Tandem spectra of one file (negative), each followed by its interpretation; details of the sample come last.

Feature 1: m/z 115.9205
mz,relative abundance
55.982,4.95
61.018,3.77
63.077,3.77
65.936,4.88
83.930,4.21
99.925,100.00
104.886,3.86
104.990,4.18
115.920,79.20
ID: Reads as inorganic or metal-containing ion. Confidence 0.65. Elutes at 663 s. Collision energy 35.

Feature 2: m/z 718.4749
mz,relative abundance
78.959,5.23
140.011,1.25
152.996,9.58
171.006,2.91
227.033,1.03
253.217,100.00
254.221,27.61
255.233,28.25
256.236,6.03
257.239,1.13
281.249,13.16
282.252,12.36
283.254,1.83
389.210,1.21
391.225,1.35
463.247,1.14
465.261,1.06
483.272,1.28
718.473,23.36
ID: Composition C38H70O10P-; not identified further. Class: Glycerophospholipids. The selected precursor is its M+1 isotope peak. Confidence 0.98. Elutes at 664 s. Collision energy 35.

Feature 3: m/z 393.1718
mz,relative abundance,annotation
183.012,15.36,C8H7O3S-
325.184,100.00,C18H29O3S- (CHNaO2 lost)
326.187,7.84,
ID: [M-H+HCOONa]- of C18H30O3S; a weak lead is 4-dodecan-6-ylbenzenesulfonic acid, CCCCCCC(CCCCC)c1ccc(S(=O)(=O)O)cc1 or something close to it. Another ion of the same compound would help confirm this. Confidence 0.51. Elutes at 664 s. Collision energy 35.

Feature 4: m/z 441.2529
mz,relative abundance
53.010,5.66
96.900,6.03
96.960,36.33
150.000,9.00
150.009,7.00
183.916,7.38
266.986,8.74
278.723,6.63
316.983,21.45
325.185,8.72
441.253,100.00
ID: Composition C20H41O8S-; not identified further. A better scan would help confirm this. Elutes at 664 s. Collision energy 35.

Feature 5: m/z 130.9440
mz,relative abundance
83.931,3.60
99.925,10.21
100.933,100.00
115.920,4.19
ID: Reads as inorganic or metal-containing ion. Confidence 0.80. Elutes at 665 s. Collision energy 35.

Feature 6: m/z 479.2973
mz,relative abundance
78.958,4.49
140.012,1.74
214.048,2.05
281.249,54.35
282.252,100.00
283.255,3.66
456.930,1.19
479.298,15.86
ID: Composition C23H45NO7P-; not identified further. The selected precursor is its M+1 isotope peak. Elutes at 666 s. Collision energy 35.

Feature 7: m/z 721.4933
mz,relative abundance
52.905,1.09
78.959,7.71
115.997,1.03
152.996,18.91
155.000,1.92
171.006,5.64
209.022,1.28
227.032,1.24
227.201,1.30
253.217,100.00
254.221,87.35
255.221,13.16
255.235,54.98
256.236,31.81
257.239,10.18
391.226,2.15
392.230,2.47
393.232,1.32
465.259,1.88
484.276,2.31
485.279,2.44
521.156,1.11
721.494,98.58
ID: Composition C38H72O10P-; not identified further. The selected precursor is its M+2 isotope peak. Elutes at 666 s. Collision energy 35.

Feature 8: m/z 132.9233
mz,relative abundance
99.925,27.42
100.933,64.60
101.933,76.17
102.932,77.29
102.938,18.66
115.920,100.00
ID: Reads as inorganic or metal-containing ion. Confidence 0.80. Elutes at 666 s. Collision energy 35.

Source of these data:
Sample origin: Vibrio cholerae
Mass spectrometer: Thermo Fusion Orbitrap
Material: bacterial cells
Method: rp neg
Strain: N16961 background
Run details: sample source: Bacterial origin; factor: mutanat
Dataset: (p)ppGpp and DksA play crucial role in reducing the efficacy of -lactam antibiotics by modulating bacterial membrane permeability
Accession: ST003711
